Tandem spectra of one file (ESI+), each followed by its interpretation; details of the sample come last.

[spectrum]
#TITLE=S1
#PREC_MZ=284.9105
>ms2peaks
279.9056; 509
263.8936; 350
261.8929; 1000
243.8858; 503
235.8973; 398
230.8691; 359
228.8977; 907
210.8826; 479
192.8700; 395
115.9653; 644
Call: Reads as inorganic or metal-containing ion. This scan alone may not settle the call. Retention time: 564 s.

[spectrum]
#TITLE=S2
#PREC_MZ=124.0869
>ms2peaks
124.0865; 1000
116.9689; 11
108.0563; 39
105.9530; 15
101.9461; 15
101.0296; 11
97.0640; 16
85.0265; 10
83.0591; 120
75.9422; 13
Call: Composition C6H10N3+; not identified further. Retention time: 567 s.

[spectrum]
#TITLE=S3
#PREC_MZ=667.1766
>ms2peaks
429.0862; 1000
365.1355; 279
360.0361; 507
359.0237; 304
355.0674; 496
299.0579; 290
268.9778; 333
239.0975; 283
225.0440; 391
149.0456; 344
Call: Not annotated. Retention time: 575 s.

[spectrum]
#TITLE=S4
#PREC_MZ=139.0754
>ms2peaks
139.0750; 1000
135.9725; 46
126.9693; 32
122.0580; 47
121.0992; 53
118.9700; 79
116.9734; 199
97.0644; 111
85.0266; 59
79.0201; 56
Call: Likely formula C8H10O2 ([M+H]+, ion C8H11O2+). Retention time: 580 s.

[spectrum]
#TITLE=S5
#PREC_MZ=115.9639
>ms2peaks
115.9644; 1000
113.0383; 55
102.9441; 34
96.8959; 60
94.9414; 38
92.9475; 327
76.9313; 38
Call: Reads as inorganic or metal-containing ion. Retention time: 583 s.

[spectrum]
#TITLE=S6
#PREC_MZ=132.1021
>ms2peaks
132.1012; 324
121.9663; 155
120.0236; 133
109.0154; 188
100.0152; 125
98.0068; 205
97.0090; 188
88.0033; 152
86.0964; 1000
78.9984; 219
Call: Likely formula C6H13NO2 ([M+H]+, ion C6H14NO2+). Much of the strong signal is not assigned to this ion. Retention time: 583 s.

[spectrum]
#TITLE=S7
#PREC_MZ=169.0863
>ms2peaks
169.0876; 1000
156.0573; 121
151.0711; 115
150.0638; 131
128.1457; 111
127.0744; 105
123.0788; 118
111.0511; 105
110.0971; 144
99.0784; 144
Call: Ion formula probably C9H13O3+. Retention time: 585 s.

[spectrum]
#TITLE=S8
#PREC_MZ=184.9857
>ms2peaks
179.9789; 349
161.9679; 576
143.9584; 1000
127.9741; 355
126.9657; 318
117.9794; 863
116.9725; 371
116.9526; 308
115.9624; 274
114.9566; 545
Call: Reads as inorganic or metal-containing ion. Retention time: 585 s.

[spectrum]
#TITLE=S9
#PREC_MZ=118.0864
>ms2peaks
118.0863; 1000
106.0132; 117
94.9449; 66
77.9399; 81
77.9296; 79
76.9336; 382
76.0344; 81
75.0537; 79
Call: Composition C5H12NO2+; not identified further. Retention time: 585 s.

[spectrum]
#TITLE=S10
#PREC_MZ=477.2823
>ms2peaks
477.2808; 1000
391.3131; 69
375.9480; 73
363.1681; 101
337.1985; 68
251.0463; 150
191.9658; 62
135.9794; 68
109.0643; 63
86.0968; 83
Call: Small ions: 86.0968 C5H12N+. Often a marker: 86.0968 (leucine or isoleucine immonium); isomers are possible. Retention time: 586 s.

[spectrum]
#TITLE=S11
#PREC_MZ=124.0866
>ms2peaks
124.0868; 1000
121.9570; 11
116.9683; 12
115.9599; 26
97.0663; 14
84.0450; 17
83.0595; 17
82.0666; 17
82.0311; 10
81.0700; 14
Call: Ion formula probably C6H10N3+. Retention time: 597 s.

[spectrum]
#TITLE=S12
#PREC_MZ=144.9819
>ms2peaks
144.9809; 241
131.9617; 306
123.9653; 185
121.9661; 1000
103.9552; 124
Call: Reads as inorganic or metal-containing ion. Retention time: 598 s.

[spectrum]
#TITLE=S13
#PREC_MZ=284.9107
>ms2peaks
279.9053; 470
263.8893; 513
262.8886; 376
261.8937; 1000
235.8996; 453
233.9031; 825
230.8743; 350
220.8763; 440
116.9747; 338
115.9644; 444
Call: Reads as inorganic or metal-containing ion. This scan alone may not settle the call. Retention time: 598 s.

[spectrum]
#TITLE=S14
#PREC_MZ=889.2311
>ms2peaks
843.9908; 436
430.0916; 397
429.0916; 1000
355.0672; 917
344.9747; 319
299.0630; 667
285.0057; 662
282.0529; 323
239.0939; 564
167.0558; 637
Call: Reads as siloxane background ion. This scan alone may not settle the call. Retention time: 600 s.

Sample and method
MS platform: maXis
Run type: blank
Project: CMI - UVA Fecal Metabolomics 10.11.2018
